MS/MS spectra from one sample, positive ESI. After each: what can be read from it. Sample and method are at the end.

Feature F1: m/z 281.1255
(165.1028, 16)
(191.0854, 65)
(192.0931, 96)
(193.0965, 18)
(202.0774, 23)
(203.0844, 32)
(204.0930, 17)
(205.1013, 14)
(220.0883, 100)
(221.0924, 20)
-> Reads as calcium adduct ion (CaC10H25O6+). Elutes at 5.2 min.

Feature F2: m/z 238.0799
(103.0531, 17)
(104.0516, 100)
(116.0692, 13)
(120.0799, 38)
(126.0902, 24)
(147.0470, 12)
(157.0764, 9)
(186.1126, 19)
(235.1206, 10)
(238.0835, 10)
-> Ion formula C13H13NNaO2+; adduct and structure open. Another ion of the same compound would help confirm this. Some main peaks are unassigned, so the spectrum may be mixed. Elutes at 5.4 min.

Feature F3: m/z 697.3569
(111.0431, 1) [C6H7O2+]
(133.0855, 4) [C6H13O3+]
(134.0878, 1)
(177.1113, 1) [C8H17O4+]
(299.1101, 2)
(653.1446, 2)
(676.3875, 2)
(677.3839, 1)
(695.1238, 1)
(697.3597, 100) [C30H58NaO16+ precursor]
-> C30H58NaO16+; most likely C30H58O16 as [M+Na]+. No structure assigned. Another ion of the same compound would help confirm this. Elutes at 5.2 min.

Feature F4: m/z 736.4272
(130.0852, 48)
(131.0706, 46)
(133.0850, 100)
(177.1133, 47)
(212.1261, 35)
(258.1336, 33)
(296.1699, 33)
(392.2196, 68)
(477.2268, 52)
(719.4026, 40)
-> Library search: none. Formula candidates: C45H58N3O6+ 0.16; C39H62NO12+ 0.08. Mass differences fit NH3 to 719.4026. Elutes at 5.3 min.

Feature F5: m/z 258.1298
(96.0432, 36) [C5H6NO+]
(110.0591, 20) [C6H8NO+]
(111.0432, 20) [C6H7O2+]
(113.0587, 27) [C6H9O2+]
(128.0700, 18) [C6H10NO2+]
(148.1116, 31) [C10H14N+]
(152.1065, 100) [C9H14NO+]
(166.1227, 20) [C10H16NO+ loss of C2H4O4]
(194.1176, 79) [C11H16NO2+ loss of CH2O2 + H2O]
(212.1279, 20) [C11H18NO3+ loss of CH2O2]
-> C12H20NO5+; most likely C12H19NO5 as [M+H]+. No structure assigned. Elutes at 5.3 min.

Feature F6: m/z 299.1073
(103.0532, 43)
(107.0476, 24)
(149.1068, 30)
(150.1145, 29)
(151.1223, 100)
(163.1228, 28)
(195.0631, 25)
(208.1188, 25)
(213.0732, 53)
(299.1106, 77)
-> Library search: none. No confident formula. Elutes at 5.2 min.

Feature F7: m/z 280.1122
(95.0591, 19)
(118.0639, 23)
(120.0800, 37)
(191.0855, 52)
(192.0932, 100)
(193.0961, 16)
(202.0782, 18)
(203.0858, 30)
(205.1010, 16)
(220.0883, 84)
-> Reads as calcium adduct ion (CaC17H20O+). Elutes at 5.4 min.

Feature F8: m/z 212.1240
(96.0434, 65) [C5H6NO+]
(98.0589, 8) [C5H8NO+]
(105.0317, 8) [C7H5O+]
(115.0526, 7) [C9H7+ loss of C2H11NO3]
(120.0795, 8) [C8H10N+ loss of C3H8O3]
(128.0616, 6)
(143.0842, 6)
(152.1064, 100) [C9H14NO+ loss of C2H4O2]
(153.1099, 15)
(194.1178, 17) [C11H16NO2+ loss of H2O]
-> Ion formula probably C11H18NO3+. Elutes at 5.4 min.

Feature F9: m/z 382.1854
(120.0799, 82) [C8H10N+]
(121.0826, 12)
(130.0853, 38) [C6H12NO2+]
(132.0640, 12) [C5H10NO3+]
(147.1122, 79)
(204.1381, 32) [C13H18NO+]
(295.1658, 12)
(378.2391, 33)
(379.2424, 13)
(382.1885, 100)
-> Ion formula probably C19H28NO7+. A better scan would help confirm this. Elutes at 5.3 min.

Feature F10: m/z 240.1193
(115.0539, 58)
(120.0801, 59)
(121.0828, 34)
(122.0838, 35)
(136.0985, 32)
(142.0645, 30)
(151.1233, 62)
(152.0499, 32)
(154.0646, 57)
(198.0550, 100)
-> Ion formula probably C12H18NO4+. Another ion of the same compound would help confirm this. Elutes at 5.4 min.

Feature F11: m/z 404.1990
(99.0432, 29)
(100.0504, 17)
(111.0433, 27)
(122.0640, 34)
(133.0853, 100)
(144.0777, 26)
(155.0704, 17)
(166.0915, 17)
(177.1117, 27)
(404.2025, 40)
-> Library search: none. Formula candidates: C21H30N3O3S+ 0.09. Elutes at 5.4 min.

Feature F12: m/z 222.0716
(103.0528, 16) [C8H7+]
(118.0647, 5) [C8H8N+]
(120.0801, 37) [C8H10N+]
(121.0278, 100) [C7H5O2+]
(121.0826, 3)
(122.0314, 6)
(128.0606, 4)
(176.0704, 18) [C10H10NO2+ loss of CH2O2]
(191.0847, 6)
(192.0917, 4)
-> C11H12NO4+; most likely C11H11NO4 as [M+H]+. No structure assigned. Elutes at 5.2 min.

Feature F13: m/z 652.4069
(131.0694, 6) [C6H11O3+]
(133.0854, 100) [C6H13O3+ (*CCOCCOCCO)]
(134.0891, 6)
(177.1123, 37) [C8H17O4+ (*CCOCCOCCOCCO)]
(221.1382, 9) [C10H21O5+ (*CCOCCOCCOCCOCCO)]
(265.1659, 5)
(309.1913, 4)
(635.3848, 19) [C28H59O15+ loss of NH3]
(636.3872, 6)
(652.4106, 17) [C28H62NO15+ precursor]
-> [M+NH4]+ of C28H58O15, probably HO-PEG14-OH, OCCOCCOCCOCCOCCOCCOCCOCCOCCOCCOCCOCCOCCOCCO. Likely class: Organooxygen compounds. Elutes at 5.2 min.
Chance of each structure for C28H58O15 [M+NH4]+: HO-PEG14-OH, OCCOCCOCCOCCOCCOCCOCCOCCOCCOCCOCCOCCOCCOCCO, p=0.79; not listed, p=0.21

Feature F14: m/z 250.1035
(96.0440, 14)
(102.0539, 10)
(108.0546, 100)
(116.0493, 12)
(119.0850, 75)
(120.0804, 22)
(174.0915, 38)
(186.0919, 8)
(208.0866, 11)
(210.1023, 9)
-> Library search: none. Formula candidates: C13H16NO4+ 0.64. Top candidate: [M+H]+ of C13H15NO4. Assuming C13H16NO4+: main product ions: 186.0919 C12H12NO+, 174.0915 C11H12NO+, 120.0804 C8H10N+, 119.0850 C9H11+, 116.0493 C8H6N+, 102.0539 C4H8NO2+, 96.0440 C5H6NO+. Elutes at 5.3 min.

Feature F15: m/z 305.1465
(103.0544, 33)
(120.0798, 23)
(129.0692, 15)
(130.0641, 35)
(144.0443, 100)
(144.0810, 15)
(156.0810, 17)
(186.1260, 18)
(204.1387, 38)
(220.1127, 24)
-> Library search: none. Formula candidates: C16H21N2O4+ 0.34. Elutes at 5.2 min.

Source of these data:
Species: Photorhabdus or Xenorhabdus
Instrument: impact
Preparation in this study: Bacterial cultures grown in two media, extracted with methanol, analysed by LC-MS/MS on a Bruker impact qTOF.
Extract: methanol
Material: bacterial culture extract
Method: Bruker impact qTOF LC-MS/MS
Data set: PhotoXeno Thai screen
Accession: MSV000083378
